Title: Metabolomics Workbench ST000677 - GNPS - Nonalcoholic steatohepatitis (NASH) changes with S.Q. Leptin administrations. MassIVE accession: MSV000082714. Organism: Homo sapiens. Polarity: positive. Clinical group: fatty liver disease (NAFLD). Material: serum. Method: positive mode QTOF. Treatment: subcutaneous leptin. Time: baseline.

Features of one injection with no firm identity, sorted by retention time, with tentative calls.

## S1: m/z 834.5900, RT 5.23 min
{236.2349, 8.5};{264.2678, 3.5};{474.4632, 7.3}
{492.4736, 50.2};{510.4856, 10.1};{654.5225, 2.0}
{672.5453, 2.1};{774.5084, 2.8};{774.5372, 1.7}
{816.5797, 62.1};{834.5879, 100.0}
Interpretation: Precursor loses H2O to 816.5797, C12H20O10 to 510.4856. Assigned ions: 816.5797 C44H82NO12+, 510.4856 C32H64NO3+, 492.4736 C32H62NO2+, 474.4632 C32H60NO+. Tentatively the lipid Hex2Cer 32:1;O2 (C44H83NO13, [M+H]+). Estimated probability 0.57.

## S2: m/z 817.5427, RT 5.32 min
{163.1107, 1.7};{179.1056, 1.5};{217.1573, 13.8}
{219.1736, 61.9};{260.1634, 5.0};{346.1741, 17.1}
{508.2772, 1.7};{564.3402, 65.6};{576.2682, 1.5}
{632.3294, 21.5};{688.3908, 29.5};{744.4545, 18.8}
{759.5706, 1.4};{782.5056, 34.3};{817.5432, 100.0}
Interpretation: Precursor loses H2O + NH3 to 782.5056. Main product ions: 782.5056 C48H68N3O6+, 688.3908 C40H54N3O7+, 564.3402 C33H46N3O5+, 219.1736 C15H23O+. C48H73N4O7+; most likely C48H69N3O7 as [M+NH4]+. No structure assigned. Likely class: Benzene and substituted derivatives. Estimated probability 0.74.
Possible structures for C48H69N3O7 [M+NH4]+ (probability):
CC(C)(C)c1cc(Cn2c(=O)n(Cc3cc(C(C)(C)C)c(O)c(C(C)(C)C)c3)c(=O)n(C(O)c3cc(C(C)(C)C)c(O)c(C(C)(C)C)c3)c2=O)cc(C(C)(C)C)c1O (in silico) 0.12
CC(C)(C)c1cc(Cn2c(=O)n(Cc3cc(C(C)(C)C)c(O)c(C(C)(C)C)c3)c(=O)n(Cc3cc(C(C)(C)C)c(O)c(C(C)(C)CO)c3)c2=O)cc(C(C)(C)C)c1O (in silico) 0.04
none of these 0.84

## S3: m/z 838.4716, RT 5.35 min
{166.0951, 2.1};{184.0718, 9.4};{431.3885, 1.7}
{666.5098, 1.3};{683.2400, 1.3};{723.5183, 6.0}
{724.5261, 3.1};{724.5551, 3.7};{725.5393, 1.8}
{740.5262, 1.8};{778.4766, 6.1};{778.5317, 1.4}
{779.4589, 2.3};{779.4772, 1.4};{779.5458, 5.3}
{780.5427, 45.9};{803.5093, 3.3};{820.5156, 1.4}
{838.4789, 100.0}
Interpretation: Best ion formula, uncertain: C48H69KN3O7+. This ion alone may not settle the call.

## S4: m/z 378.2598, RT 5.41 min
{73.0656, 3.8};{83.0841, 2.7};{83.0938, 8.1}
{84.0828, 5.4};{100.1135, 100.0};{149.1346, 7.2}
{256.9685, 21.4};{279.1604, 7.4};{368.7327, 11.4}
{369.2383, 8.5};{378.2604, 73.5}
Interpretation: Best ion formula, uncertain: C22H36NO4+. A better scan would help confirm this.

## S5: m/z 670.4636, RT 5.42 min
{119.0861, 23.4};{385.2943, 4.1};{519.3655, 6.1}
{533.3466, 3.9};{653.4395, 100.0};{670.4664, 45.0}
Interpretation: Precursor loses NH3 to 653.4395. Assigned ions: 653.4395 C40H61O7+, 119.0861 C9H11+. C40H64NO7+; most likely C40H60O7 as [M+NH4]+. No structure assigned. Estimated probability 0.78.
Possible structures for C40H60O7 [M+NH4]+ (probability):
CCCCCCCCCCCCCCCCCC(=O)OCC(O)C1OC(c2ccc(C)cc2)OC2COC(c3ccc(C)cc3)OC21 0.30
CCCCCCCCCCCCCCCCCC(=O)OCC(O)C1OC(c2ccc(C)c(C)c2)OC2COC(c3ccccc3)OC21 (in silico) 0.03
CCCCCCCCCCCCCCCC(=O)OCC(O)C1OC(c2ccc(CC)cc2)OC2COC(c3ccc(CC)cc3)OC21 (in silico) 0.03
none of these 0.64

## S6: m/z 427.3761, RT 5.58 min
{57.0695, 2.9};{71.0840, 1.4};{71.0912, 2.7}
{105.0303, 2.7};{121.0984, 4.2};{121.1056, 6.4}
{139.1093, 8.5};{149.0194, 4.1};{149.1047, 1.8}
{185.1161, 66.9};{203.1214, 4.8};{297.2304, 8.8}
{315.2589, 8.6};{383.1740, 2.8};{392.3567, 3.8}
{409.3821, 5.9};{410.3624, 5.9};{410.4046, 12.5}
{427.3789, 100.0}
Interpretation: C26H51O4+; most likely C26H50O4 as [M+H]+. No structure assigned. A better scan would help confirm this. Estimated probability 0.93.
Possible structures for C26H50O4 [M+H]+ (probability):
Dioctyl sebacate, CCCCCCCCOC(=O)CCCCCCCCC(=O)OCCCCCCCC 0.20
bis (2ethylhexyl) sebacate, CCCCC(CC)COC(=O)CCCCCCCCC(=O)OCC(CC)CCCC 0.11
bis(6-methylheptyl) decanedioate, CC(C)CCCCCOC(=O)CCCCCCCCC(=O)OCCCCCC(C)C 0.07
bis(2-ethylhexyl) 2,5-diethylhexanedioate, CCCCC(CC)COC(=O)C(CC)CCC(CC)C(=O)OCC(CC)CCCC 0.04
none of these 0.58

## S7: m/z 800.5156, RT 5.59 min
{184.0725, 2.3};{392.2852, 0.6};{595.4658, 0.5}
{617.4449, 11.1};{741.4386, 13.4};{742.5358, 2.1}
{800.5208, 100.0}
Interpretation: Best ion formula, uncertain: C44H76NNaO8P+.

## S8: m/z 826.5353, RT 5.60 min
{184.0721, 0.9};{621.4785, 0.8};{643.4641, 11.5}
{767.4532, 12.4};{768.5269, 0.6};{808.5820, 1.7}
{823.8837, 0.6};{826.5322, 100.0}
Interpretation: Composition C46H78NNaO8P+; not identified further.

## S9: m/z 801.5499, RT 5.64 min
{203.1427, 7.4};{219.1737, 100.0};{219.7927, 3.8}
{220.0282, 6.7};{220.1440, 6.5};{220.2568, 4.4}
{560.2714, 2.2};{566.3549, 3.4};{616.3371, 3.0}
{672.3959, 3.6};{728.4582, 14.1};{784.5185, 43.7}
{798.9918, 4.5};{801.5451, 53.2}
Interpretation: Fragments: 728.4582 C44H62N3O6+, 220.1440 C12H18N3O+, 219.1737 C15H23O+, 203.1427 C14H19O+. [M+NH4]+ of C48H69N3O6; best candidate, uncertain: Irganox 3114, CC(C)(C)c1cc(Cn2c(=O)n(Cc3cc(C(C)(C)C)c(O)c(C(C)(C)C)c3)c(=O)n(Cc3cc(C(C)(C)C)c(O)c(C(C)(C)C)c3)c2=O)cc(C(C)(C)C)c1O. Likely class: Benzene and substituted derivatives. Estimated probability 0.66.
Possible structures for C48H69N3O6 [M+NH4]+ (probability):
Irganox 3114, CC(C)(C)c1cc(Cn2c(=O)n(Cc3cc(C(C)(C)C)c(O)c(C(C)(C)C)c3)c(=O)n(Cc3cc(C(C)(C)C)c(O)c(C(C)(C)C)c3)c2=O)cc(C(C)(C)C)c1O 0.66
none of these 0.34

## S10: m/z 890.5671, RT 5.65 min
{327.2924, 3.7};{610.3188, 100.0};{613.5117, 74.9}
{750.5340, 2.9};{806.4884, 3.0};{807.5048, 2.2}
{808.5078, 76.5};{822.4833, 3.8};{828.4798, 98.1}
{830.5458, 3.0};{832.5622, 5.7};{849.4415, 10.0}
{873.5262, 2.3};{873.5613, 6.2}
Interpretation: Composition C46H85NO13P+; not identified further.

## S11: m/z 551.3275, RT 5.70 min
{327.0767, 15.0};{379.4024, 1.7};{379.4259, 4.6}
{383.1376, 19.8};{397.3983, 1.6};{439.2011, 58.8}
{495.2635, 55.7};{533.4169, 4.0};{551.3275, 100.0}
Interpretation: Assigned ions: 495.2635 C30H40O4P+, 439.2011 C26H32O4P+, 383.1376 C22H24O4P+, 327.0767 C18H16O4P+. [M+H]+ of C34H47O4P; best candidate, uncertain: bis(2,4-ditert-butylphenyl) phenyl phosphate, CC(C)(C)c1ccc(OP(=O)(Oc2ccccc2)Oc2ccc(C(C)(C)C)cc2C(C)(C)C)c(C(C)(C)C)c1. Likely class: Organic phosphoric acids and derivatives. Estimated probability 0.55.
Possible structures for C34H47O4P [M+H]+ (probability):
bis(2,4-ditert-butylphenyl) phenyl phosphate, CC(C)(C)c1ccc(OP(=O)(Oc2ccccc2)Oc2ccc(C(C)(C)C)cc2C(C)(C)C)c(C(C)(C)C)c1 0.55
none of these 0.45

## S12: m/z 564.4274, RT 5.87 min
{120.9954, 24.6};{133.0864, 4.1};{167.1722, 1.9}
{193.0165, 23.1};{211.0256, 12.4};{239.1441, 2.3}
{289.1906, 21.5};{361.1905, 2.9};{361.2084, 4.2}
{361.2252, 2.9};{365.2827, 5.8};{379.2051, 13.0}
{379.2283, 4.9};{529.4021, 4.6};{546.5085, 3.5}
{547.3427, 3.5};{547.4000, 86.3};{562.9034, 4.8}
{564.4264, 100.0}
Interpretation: Precursor loses NH3 to 547.4000. Best ion formula, uncertain: C30H62NO6S+. A better scan would help confirm this. Estimated probability 0.90.

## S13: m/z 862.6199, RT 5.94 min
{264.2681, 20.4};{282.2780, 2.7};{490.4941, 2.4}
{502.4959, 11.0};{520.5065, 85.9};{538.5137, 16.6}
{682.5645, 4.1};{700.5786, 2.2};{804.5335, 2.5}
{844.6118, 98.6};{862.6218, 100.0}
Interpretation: Precursor loses H2O to 844.6118, C12H20O10 to 538.5137. Peaks explained: 844.6118 C46H86NO12+, 520.5065 C34H66NO2+. Tentatively the lipid Hex2Cer 34:1;O2 (C46H87NO13, [M+H]+). Estimated probability 0.67.

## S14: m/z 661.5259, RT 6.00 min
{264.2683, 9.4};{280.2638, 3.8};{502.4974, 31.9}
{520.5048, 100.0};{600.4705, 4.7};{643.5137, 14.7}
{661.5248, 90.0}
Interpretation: Assigned ions: 520.5048 C34H66NO2+, 502.4974 C34H64NO+. Likely the lipid PE-Cer 34:1;O2 (C36H73N2O6P, [M+H]+). Estimated probability 0.73.

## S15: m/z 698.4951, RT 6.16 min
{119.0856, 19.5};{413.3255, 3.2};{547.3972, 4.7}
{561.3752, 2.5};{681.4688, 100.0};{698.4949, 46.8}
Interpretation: Precursor loses NH3 to 681.4688. Assigned ions: 681.4688 C42H65O7+, 547.3972 C33H55O6+, 119.0856 C9H11+. Best ion formula, uncertain: C42H68NO7+. Estimated probability 0.58.
Possible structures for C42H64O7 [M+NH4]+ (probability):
CCCCCCCCCCCCCCCCCC(=O)OCC(O)C1OC(c2ccc(C)c(C)c2)OC2COC(c3ccc(C)c(C)c3)OC21 0.14
none of these 0.86

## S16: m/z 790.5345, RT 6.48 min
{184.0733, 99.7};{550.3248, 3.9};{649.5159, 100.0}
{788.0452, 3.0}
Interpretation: Precursor loses C2H8NO4P to 649.5159. Best ion formula, uncertain: C45H77NO8P+.

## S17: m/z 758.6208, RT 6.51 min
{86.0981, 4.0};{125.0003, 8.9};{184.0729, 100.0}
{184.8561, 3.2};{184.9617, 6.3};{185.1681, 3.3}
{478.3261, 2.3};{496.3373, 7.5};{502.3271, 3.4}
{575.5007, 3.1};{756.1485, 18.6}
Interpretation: C42H85N3O6P+; most likely C42H81N2O6P as [M+NH4]+. No structure assigned. Estimated probability 0.81.

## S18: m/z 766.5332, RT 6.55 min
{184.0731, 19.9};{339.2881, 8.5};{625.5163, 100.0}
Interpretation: Precursor loses C2H8NO4P to 625.5163. Fragment formulas: 339.2881 C21H39O3+, 184.0731 C5H15NO4P+. Composition C43H77NO8P+; not identified further.

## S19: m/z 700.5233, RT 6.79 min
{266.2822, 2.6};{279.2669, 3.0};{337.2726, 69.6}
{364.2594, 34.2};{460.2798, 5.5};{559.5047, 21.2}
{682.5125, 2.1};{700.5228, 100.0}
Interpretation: Precursor loses C2H8NO4P to 559.5047. Fragment formulas: 559.5047 C37H67O3+, 364.2594 C18H39NO4P+, 337.2726 C21H37O3+. Tentatively the lipid PE O-34:3 (C39H74NO7P, [M+H]+). Estimated probability 0.58.

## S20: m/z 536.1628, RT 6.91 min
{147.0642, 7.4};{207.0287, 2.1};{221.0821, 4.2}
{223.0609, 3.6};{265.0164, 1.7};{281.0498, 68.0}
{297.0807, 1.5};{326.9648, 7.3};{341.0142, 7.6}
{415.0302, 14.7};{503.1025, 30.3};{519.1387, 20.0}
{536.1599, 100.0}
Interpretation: Likely siloxane background ion. Estimated probability 0.95.

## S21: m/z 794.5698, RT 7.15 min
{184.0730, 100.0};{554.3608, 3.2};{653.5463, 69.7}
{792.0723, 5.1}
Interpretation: Best ion formula, uncertain: C45H81NO8P+. Likely class: Glycerophospholipids. Estimated probability 0.82.

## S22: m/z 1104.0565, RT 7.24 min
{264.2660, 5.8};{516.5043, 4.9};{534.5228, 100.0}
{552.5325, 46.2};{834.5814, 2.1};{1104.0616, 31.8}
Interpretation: Best ion formula, uncertain: C70H139N2O6+. Some main peaks are unassigned, so the spectrum may be mixed.
